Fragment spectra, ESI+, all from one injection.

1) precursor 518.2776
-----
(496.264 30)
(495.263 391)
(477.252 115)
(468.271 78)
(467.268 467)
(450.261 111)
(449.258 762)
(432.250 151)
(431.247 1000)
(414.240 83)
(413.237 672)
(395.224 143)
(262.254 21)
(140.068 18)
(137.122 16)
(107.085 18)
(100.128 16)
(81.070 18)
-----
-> Candidate ion formulas, none certain: C25H44NO8S+ 0.29. It comes off at 322 s.

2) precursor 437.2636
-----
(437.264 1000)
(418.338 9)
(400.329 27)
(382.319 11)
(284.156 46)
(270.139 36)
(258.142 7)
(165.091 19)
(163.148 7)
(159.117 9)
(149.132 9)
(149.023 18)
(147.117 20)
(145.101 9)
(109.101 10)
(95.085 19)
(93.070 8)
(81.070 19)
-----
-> Fragments with one fitting formula: 163.148 C12H19+, 159.117 C12H15+, 149.132 C11H17+, 147.117 C11H15+, 145.101 C11H13+, 109.101 C8H13+, 95.085 C7H11+, 93.070 C7H9+, 81.070 C6H9+. It comes off at 323 s.

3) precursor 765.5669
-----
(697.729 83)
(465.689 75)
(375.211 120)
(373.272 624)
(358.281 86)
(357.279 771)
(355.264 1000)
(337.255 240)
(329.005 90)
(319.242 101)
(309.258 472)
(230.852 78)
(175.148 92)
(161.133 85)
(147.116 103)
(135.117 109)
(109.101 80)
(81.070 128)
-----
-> Ion formula probably C48H77O7+. Confidence 0.55. It comes off at 323 s.
Fragment ions: m/z 81.070 C6H9+; m/z 109.101 C8H13+; m/z 135.117 C10H15+; m/z 147.116 C11H15+; m/z 161.133 C12H17+; m/z 175.148 C13H19+; m/z 309.258 C23H33+; m/z 319.242 C24H31+; m/z 355.264 C24H35O2+; m/z 357.279 C24H37O2+; m/z 373.272 C24H37O3+; m/z 375.211 C29H27+

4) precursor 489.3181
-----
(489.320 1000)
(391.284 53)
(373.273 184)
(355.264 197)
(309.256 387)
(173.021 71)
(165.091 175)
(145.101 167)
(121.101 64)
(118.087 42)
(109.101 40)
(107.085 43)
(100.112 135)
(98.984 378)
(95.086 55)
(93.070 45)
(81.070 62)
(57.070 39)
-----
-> Likely formula C27H46O6 ([M+Na]+, ion C27H46NaO6+). A better scan would help confirm this. Confidence 0.75. It comes off at 324 s.
Fragment ions: m/z 57.070 C4H9+; m/z 81.070 C6H9+; m/z 93.070 C7H9+; m/z 95.086 C7H11+; m/z 107.085 C8H11+; m/z 109.101 C8H13+; m/z 121.101 C9H13+; m/z 145.101 C11H13+; m/z 165.091 C10H13O2+; m/z 173.021 C8H6NaO3+; m/z 355.264 C24H35O2+; m/z 373.273 C24H37O3+; m/z 489.320 C27H46NaO6+ (precursor)

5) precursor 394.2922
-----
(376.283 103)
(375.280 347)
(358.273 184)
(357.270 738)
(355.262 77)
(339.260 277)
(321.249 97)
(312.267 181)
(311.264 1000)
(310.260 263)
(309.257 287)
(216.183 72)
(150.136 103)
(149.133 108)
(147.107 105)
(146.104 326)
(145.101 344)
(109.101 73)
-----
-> Fragments with one fitting formula: 149.133 C11H17+, 145.101 C11H13+, 109.101 C8H13+. It comes off at 327 s.

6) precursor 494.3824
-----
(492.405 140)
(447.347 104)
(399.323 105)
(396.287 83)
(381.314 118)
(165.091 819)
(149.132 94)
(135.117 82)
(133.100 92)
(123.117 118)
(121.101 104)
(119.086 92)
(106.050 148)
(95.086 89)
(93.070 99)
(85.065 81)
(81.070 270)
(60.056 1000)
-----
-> Fragments with one fitting formula: 149.132 C11H17+, 135.117 C10H15+, 123.117 C9H15+, 121.101 C9H13+, 119.086 C9H11+, 106.050 C3H8NO3+, 95.086 C7H11+, 93.070 C7H9+, 85.065 C5H9O+, 81.070 C6H9+. It comes off at 329 s.

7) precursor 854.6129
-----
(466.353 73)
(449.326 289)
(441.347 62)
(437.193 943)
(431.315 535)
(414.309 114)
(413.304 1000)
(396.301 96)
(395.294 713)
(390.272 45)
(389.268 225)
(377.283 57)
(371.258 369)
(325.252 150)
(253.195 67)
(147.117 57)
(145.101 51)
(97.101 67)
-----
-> Fragments with one fitting formula: 147.117 C11H15+, 145.101 C11H13+, 97.101 C7H13+. It comes off at 331 s.

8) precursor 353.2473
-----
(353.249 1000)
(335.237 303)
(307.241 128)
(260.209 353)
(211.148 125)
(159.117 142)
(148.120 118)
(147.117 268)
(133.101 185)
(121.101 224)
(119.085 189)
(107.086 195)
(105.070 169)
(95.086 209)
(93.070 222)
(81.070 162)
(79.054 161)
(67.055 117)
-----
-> Ion formula probably C24H33O2+. Possibly formed in the source. Confidence 0.79. It comes off at 331 s.
Fragment ions: m/z 67.055 C5H7+; m/z 79.054 C6H7+; m/z 81.070 C6H9+; m/z 93.070 C7H9+; m/z 95.086 C7H11+; m/z 105.070 C8H9+; m/z 107.086 C8H11+; m/z 119.085 C9H11+; m/z 121.101 C9H13+; m/z 133.101 C10H13+; m/z 147.117 C11H15+; m/z 159.117 C12H15+; m/z 211.148 C16H19+; m/z 307.241 C23H31+ (CH2O2 lost); m/z 335.237 C24H31O+ (H2O lost); m/z 353.249 C24H33O2+ (precursor)

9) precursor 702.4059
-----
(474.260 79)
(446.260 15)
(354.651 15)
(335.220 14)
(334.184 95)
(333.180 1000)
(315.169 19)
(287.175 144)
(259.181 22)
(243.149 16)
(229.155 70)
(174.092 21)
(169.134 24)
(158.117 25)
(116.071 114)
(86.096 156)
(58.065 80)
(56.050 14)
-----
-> Likely formula C36H55N5O9 ([M+H]+, ion C36H56N5O9+). Confidence 0.74. It comes off at 332 s.
Fragment ions: m/z 58.065 C3H8N+; m/z 86.096 C5H12N+; m/z 116.071 C5H10NO2+; m/z 229.155 C11H21N2O3+; m/z 287.175 C17H23N2O2+; m/z 333.180 C18H25N2O4+; m/z 474.260 C25H36N3O6+

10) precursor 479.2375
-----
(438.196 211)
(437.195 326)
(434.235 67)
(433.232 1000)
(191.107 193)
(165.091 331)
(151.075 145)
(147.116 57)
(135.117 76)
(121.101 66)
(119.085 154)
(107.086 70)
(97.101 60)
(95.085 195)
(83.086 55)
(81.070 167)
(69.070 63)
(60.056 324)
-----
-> Mass differences fit CH2O2 to 433.232. Fragments with one fitting formula: 147.116 C11H15+, 135.117 C10H15+, 121.101 C9H13+, 119.085 C9H11+, 107.086 C8H11+, 97.101 C7H13+, 95.085 C7H11+, 83.086 C6H11+, 81.070 C6H9+, 69.070 C5H9+. It comes off at 332 s.

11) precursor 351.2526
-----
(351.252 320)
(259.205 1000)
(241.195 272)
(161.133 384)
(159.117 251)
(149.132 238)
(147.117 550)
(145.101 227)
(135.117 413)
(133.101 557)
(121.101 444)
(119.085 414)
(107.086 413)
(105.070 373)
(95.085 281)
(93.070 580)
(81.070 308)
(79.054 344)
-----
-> Likely formula C21H34O4 ([M+H]+, ion C21H35O4+). Confidence 0.93. It comes off at 333 s.
Fragment ions: m/z 79.054 C6H7+; m/z 81.070 C6H9+; m/z 93.070 C7H9+; m/z 95.085 C7H11+; m/z 105.070 C8H9+; m/z 107.086 C8H11+; m/z 119.085 C9H11+; m/z 121.101 C9H13+; m/z 133.101 C10H13+; m/z 135.117 C10H15+; m/z 145.101 C11H13+; m/z 147.117 C11H15+; m/z 149.132 C11H17+; m/z 159.117 C12H15+; m/z 161.133 C12H17+; m/z 241.195 C18H25+; m/z 259.205 C18H27O+ (C3H8O3 lost); m/z 351.252 C21H35O4+ (precursor)

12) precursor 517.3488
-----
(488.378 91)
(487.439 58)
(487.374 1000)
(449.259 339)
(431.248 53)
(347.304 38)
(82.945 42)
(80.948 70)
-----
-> Ion formula probably C29H50NaO6+. Another ion of the same compound would help confirm this. It comes off at 339 s.

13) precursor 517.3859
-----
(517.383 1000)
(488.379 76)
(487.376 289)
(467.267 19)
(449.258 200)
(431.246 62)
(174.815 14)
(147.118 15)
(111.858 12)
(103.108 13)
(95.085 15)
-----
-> Mass differences fit CH2O to 487.376. Fragments with one fitting formula: 95.085 C7H11+. It comes off at 340 s.

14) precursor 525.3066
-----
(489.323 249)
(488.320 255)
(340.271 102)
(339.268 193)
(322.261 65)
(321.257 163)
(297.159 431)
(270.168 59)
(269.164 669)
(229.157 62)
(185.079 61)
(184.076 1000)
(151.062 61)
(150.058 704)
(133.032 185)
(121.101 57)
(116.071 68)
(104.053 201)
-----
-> Fragments with one fitting formula: 121.101 C9H13+, 116.071 C5H10NO2+. It comes off at 340 s.

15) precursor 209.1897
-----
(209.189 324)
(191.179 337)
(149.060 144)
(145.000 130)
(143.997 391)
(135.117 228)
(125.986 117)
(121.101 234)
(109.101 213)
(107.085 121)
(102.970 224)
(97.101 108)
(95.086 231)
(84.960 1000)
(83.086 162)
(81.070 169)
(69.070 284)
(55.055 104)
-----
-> Ion formula C14H25O+; adduct and structure open. Confidence 1.00. It comes off at 341 s.
Fragment ions: m/z 55.055 C4H7+; m/z 69.070 C5H9+; m/z 81.070 C6H9+; m/z 83.086 C6H11+; m/z 95.086 C7H11+; m/z 97.101 C7H13+; m/z 107.085 C8H11+; m/z 109.101 C8H13+; m/z 121.101 C9H13+ (C5H12O lost); m/z 135.117 C10H15+ (C4H10O lost); m/z 191.179 C14H23+ (H2O lost); m/z 209.189 C14H25O+ (precursor)

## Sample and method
Sample origin: Homo sapiens
Mass spectrometer: Q Exactive
Preparation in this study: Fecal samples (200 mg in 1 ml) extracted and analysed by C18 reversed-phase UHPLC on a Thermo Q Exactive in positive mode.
Sample: method: C18 RP UHPLC positive, Q Exactive; treatment: stored in buffer; material: stool
Project: Neurogerm Core buffer-stored samples.
Keywords: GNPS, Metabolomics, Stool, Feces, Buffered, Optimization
